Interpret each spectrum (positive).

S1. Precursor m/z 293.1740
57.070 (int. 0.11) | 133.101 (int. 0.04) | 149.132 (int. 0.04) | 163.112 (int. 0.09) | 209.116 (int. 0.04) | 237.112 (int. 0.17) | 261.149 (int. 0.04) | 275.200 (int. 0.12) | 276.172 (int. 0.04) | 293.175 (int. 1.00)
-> Neutral losses: CH4O to 261.149, C4H8 to 237.112. Best ion formula, uncertain: C17H25O4+. RT = 315 s

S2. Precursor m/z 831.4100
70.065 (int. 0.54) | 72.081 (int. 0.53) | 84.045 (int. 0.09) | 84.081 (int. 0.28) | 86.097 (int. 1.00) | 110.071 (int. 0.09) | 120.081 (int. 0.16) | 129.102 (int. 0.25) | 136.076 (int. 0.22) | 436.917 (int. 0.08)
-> Small ions: 136.076 C8H10NO+, 129.102 C6H13N2O+, 120.081 C8H10N+, 110.071 C5H8N3+, 86.097 C5H12N+, 84.081 C5H10N+, 72.081 C4H10N+, 70.065 C4H8N+. Often a marker: 136.076 (tyrosine immonium), 120.081 (phenylalanine immonium), 86.097 (leucine or isoleucine immonium); isomers are possible. No formula scored well. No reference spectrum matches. RT = 321 s

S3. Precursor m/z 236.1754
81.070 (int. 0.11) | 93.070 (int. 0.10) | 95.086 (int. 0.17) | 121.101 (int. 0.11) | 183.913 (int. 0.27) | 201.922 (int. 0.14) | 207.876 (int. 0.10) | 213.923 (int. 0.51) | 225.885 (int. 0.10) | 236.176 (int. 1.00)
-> Small ions: 121.101 C9H13+, 95.086 C7H11+, 93.070 C7H9+, 81.070 C6H9+. No formula scored well. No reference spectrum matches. RT = 323 s

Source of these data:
Organism: Mus musculus
Acquired on: Q Exactive
Preparation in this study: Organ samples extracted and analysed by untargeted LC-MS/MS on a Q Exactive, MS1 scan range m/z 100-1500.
Material: lung
Sex: female
Title: ABX 3D Mouse Plates 22-28
